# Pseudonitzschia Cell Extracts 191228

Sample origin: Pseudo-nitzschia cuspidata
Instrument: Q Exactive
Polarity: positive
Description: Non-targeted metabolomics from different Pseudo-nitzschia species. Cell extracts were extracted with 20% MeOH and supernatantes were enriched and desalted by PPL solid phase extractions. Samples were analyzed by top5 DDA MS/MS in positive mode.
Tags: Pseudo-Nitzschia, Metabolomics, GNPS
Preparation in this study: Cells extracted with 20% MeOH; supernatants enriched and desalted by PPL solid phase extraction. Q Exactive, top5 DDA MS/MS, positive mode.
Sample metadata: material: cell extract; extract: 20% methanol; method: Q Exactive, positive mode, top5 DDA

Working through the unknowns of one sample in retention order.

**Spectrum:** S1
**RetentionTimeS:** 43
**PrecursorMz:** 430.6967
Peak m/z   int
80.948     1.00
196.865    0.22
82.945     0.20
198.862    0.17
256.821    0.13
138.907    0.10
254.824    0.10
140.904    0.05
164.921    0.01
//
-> Reads as inorganic or metal-containing ion. Confidence 0.80.

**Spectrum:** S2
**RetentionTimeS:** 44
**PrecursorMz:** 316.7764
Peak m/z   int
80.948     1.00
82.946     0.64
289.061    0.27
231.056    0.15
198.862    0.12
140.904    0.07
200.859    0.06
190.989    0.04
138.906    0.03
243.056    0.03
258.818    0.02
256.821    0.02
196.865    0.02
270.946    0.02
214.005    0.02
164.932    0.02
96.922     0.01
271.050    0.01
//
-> Reads as inorganic or metal-containing ion. Confidence 0.80.

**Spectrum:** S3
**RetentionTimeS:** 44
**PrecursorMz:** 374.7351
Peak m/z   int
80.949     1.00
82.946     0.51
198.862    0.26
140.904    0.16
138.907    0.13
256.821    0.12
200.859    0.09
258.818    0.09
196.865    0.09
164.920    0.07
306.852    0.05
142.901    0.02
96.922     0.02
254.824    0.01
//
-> Reads as inorganic or metal-containing ion. Confidence 0.80.

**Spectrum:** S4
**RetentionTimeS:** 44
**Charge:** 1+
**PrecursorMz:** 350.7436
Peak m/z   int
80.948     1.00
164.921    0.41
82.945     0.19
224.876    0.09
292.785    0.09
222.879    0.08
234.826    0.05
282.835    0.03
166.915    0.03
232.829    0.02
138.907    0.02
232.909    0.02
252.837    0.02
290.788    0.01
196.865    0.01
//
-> Reads as inorganic or metal-containing ion. Confidence 0.80.

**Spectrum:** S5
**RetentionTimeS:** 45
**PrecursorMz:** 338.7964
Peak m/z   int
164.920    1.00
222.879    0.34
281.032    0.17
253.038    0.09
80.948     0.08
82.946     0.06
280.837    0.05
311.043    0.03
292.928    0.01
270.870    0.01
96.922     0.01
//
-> Reads as inorganic or metal-containing ion. Confidence 0.80.

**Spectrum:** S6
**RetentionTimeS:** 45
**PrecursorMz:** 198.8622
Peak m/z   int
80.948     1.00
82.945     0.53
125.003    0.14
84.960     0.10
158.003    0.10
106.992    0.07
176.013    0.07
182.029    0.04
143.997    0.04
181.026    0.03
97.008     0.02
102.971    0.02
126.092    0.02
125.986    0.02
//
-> Reads as inorganic or metal-containing ion. Confidence 0.80.

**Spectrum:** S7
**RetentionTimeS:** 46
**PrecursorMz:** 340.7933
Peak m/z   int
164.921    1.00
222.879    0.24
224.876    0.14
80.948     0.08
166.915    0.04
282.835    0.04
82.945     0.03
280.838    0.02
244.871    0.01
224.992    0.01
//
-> Reads as inorganic or metal-containing ion. Confidence 0.80.

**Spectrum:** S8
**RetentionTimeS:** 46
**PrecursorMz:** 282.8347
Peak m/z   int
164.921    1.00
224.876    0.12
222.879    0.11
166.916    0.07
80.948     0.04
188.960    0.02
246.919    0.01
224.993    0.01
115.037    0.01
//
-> Reads as inorganic or metal-containing ion. Confidence 0.80.

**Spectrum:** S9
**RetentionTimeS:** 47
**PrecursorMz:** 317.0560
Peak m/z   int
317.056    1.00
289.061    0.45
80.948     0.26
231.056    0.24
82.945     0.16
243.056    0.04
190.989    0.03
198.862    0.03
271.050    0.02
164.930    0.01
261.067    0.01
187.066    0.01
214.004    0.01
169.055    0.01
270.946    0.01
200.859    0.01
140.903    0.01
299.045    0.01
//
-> Mass differences fit CO to 289.061, C3H2O3 to 231.056. No formula scored well. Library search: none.

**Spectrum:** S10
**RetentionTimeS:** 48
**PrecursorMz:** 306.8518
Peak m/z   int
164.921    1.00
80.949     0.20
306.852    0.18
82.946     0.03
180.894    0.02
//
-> Reads as inorganic or metal-containing ion. Confidence 0.80.

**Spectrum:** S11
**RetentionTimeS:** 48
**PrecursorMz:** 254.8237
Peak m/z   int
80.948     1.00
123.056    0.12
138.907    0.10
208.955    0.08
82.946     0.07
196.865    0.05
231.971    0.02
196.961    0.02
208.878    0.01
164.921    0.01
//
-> Reads as inorganic or metal-containing ion. Confidence 0.80.

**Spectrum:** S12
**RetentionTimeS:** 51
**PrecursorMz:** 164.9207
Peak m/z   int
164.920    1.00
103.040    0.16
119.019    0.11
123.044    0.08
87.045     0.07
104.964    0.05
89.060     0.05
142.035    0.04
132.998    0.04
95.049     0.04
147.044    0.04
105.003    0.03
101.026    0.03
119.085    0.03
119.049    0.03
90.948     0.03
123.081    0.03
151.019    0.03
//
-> No formula scored well. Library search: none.

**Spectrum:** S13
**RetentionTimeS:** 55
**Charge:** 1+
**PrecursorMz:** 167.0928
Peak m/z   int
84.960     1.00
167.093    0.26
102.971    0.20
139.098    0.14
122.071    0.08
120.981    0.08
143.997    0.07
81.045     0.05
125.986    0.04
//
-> Tentative composition C7H11N4O+. Some main peaks are unassigned, so the spectrum may be mixed.

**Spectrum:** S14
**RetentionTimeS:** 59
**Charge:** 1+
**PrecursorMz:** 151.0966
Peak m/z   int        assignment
89.060     1.00       C4H9O2+ (*CCOCCO)
128.019    0.34
100.025    0.15
105.004    0.06
146.030    0.05
110.009    0.05
118.035    0.04
82.014     0.04
86.993     0.03
151.097    0.03       C6H15O4+ precursor
107.071    0.03
133.086    0.03
123.014    0.01
//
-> [M+H]+ of C6H14O4, probably Triethylene glycol, OCCOCCOCCO. Likely class: Organooxygen compounds. Confidence 0.80.
Ranked candidates for C6H14O4 [M+H]+: 80% Triethylene glycol, OCCOCCOCCO; 20% something else

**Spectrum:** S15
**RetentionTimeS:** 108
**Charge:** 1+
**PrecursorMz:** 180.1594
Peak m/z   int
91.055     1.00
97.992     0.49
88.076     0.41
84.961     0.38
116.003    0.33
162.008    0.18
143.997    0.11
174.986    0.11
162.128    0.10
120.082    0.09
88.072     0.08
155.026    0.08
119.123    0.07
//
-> No formula scored well. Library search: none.

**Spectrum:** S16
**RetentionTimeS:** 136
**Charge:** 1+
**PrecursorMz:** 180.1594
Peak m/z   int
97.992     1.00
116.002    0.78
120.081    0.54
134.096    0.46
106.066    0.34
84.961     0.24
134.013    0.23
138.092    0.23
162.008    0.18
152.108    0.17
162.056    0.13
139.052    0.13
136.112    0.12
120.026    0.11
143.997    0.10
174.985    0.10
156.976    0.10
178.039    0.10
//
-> No formula scored well. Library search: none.

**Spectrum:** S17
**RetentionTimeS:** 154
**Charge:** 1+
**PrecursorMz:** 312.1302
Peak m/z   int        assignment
148.062    1.00
180.088    0.88       C7H10N5O+ (*n1cnc2c(NCOC)ncnc21)
312.130    0.34       C12H18N5O5+ precursor
280.104    0.02
288.929    0.01
136.062    0.01
115.039    0.01
//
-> [M+H]+ of C12H17N5O5, probably COCNc1ncnc2c1ncn2C1OC(CO)C(O)C1O. Likely class: Purine nucleosides. Confidence 0.71.
Ranked candidates for C12H17N5O5 [M+H]+: 71% COCNc1ncnc2c1ncn2C1OC(CO)C(O)C1O; 29% something else

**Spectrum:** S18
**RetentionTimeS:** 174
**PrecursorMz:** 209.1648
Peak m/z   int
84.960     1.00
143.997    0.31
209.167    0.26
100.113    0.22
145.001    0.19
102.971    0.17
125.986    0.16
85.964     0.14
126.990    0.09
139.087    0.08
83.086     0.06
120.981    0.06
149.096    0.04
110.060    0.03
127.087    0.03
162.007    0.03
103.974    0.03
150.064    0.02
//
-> The ion is C12H21N2O+. Another ion of the same compound would help confirm this. Some main peaks are unassigned, so the spectrum may be mixed.

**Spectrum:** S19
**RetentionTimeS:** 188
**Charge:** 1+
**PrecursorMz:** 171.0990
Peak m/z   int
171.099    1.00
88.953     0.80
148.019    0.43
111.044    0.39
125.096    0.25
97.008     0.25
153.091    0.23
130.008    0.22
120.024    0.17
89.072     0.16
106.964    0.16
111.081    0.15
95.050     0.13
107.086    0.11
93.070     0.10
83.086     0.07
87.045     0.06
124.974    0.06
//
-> Fragments with one fitting formula: 111.044 C6H7O2+, 95.050 C6H7O+. No formula scored well. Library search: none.

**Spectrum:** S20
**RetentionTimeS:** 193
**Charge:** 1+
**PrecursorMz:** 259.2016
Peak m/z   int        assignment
259.202    1.00       C13H27N2O3+ precursor
100.113    0.67       C6H14N+
209.165    0.19       C12H21N2O+
126.060    0.16
123.081    0.16       C8H11O+
121.101    0.09       C9H13+
227.175    0.07       C12H23N2O2+
117.139    0.06       C6H17N2+
242.143    0.06
111.044    0.05       C6H7O2+
210.149    0.04       C12H20NO2+
115.076    0.03       C6H11O2+
163.112    0.03       C11H15O+
83.086     0.03
224.133    0.02
184.102    0.02
143.070    0.02
129.055    0.01
//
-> C13H27N2O3+; most likely C13H26N2O3 as [M+H]+. No structure assigned. This scan alone may not settle the call. Confidence 0.92.
Ranked candidates for C13H26N2O3 [M+H]+: 41% methyl 6-(6-aminohexylamino)-6-oxohexanoate, COC(=O)CCCCC(=O)NCCCCCCN; 16% 7-(6-aminohexylamino)-7-oxoheptanoic acid, NCCCCCCNC(=O)CCCCCC(=O)O; 43% something else

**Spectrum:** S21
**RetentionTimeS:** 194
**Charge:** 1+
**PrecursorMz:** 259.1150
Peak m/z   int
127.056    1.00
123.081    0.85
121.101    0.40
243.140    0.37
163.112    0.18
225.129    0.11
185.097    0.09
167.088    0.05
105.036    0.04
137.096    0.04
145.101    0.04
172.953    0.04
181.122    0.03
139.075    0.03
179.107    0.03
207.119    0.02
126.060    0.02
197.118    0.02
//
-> Fragments with one fitting formula: 123.081 C8H11O+, 121.101 C9H13+. No formula scored well. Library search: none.

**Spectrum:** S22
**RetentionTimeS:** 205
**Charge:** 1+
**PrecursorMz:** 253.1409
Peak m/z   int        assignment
253.141    1.00       C12H22NaO4+ precursor
197.117    0.14       C11H17O3+
195.099    0.08       C9H16NaO3+
141.055    0.07       C7H9O3+
179.068    0.04       C8H12NaO3+
179.107    0.02       C11H15O2+
125.021    0.01       C4H6NaO3+
97.029     0.01       C5H5O2+
175.112    0.01       C12H15O+
95.086     0.01       C7H11+
111.081    0.01       C7H11O+
235.095    0.01
156.005    0.01
77.954     0.01
//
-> Tentative composition C12H22NaO4+. Confidence 0.81.

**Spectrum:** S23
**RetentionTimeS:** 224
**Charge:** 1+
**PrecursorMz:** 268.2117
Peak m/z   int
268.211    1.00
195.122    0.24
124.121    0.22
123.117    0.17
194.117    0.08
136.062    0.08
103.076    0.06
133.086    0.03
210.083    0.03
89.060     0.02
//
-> No formula scored well. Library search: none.

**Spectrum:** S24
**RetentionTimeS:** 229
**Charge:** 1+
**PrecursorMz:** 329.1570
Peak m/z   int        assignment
329.157    1.00       C14H26NaO7+ precursor
197.078    0.61       C8H14NaO4+
183.063    0.35       C7H12NaO4+
255.120    0.28
123.042    0.23       C5H8NaO2+
137.057    0.20       C6H10NaO2+
136.076    0.11
95.047     0.08       C4H8NaO+
138.065    0.07
125.021    0.06       C4H6NaO3+
165.052    0.06       C7H10NaO3+
313.347    0.05
181.084    0.04       C8H14NaO3+
195.099    0.03
80.024     0.03
103.076    0.03       C5H11O2+
98.985     0.03
121.063    0.03       C6H10NaO+
//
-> C14H26NaO7+; most likely C14H26O7 as [M+Na]+. No structure assigned. Confidence 0.80.

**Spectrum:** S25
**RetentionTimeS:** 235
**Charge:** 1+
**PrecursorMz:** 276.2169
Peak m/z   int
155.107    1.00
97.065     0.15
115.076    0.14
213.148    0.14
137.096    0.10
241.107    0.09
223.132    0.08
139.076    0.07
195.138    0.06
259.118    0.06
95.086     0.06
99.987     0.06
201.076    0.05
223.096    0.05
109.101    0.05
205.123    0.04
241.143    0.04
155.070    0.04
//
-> Tentative composition C14H30NO4+. The call may need more than this one scan. Some main peaks are unassigned, so the spectrum may be mixed.
